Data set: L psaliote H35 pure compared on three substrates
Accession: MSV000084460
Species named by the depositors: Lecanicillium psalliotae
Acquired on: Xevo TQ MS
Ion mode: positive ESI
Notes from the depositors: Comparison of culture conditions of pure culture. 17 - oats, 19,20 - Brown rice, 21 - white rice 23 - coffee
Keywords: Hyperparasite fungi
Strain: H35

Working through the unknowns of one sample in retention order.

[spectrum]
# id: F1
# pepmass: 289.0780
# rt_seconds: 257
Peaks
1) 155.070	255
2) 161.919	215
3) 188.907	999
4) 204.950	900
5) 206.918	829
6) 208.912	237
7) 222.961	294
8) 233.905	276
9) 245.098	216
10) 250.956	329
Reads as inorganic or metal-containing ion.

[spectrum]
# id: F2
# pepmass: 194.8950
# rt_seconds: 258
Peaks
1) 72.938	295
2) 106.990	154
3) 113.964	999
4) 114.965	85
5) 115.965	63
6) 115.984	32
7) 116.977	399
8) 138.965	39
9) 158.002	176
Reads as inorganic or metal-containing ion.

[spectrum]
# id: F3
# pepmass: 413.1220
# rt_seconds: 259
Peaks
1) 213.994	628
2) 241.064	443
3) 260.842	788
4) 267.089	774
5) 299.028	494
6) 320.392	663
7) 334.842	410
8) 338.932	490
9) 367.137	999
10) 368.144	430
Best ion formula, uncertain: C20H22NaO8+. A better scan would help confirm this.

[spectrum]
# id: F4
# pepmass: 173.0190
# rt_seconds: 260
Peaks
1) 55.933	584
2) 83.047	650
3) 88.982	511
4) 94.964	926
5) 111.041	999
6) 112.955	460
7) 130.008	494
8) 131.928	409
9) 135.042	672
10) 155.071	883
Unknown.

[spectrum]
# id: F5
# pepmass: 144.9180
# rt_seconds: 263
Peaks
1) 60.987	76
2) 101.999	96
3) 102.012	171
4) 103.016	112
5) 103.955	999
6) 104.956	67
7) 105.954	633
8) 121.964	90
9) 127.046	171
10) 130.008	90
Reads as inorganic or metal-containing ion.

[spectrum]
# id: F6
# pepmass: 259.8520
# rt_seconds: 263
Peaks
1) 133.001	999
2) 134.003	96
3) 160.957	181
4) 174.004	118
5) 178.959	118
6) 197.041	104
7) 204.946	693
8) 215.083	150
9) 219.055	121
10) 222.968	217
Reads as inorganic or metal-containing ion.

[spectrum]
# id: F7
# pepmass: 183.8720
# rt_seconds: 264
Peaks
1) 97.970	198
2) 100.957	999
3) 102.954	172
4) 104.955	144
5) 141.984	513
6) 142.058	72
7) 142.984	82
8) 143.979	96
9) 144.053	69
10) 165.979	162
Reads as inorganic or metal-containing ion.

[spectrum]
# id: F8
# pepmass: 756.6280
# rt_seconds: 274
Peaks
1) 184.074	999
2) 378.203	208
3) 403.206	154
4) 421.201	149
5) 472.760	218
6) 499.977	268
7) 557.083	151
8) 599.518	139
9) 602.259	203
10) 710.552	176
Best ion formula, uncertain: C44H87NO6P+. A better scan would help confirm this. Much of the strong signal is not assigned to this ion.

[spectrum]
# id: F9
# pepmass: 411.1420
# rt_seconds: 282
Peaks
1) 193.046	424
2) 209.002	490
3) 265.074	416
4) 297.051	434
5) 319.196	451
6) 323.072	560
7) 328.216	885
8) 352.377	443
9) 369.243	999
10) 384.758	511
Best ion formula, uncertain: C21H24NaO7+. Much of the strong signal is not assigned to this ion.

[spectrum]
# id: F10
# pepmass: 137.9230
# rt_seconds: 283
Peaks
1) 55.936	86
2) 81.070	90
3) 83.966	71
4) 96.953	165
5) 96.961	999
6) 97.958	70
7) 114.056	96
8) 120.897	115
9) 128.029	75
Reads as inorganic or metal-containing ion.

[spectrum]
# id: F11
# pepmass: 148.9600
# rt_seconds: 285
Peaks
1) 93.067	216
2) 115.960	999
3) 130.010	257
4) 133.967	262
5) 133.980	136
Reads as inorganic or metal-containing ion.

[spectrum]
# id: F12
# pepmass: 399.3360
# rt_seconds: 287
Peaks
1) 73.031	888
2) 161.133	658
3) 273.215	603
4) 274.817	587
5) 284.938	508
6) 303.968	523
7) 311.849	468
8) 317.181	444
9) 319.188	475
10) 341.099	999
No confident match or formula.

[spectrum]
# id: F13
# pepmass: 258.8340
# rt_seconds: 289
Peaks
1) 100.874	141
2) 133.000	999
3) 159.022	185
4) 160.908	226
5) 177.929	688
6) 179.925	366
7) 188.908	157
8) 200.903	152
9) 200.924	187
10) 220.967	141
Reads as inorganic or metal-containing ion.

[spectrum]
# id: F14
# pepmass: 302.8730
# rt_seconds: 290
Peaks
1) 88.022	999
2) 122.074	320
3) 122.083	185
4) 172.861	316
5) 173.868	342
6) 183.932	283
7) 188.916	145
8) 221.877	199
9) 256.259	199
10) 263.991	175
Reads as inorganic or metal-containing ion.

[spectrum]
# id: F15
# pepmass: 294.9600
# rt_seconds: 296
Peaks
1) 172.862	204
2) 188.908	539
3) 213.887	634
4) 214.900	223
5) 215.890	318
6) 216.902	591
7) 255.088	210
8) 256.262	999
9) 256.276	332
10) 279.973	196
Reads as inorganic or metal-containing ion.
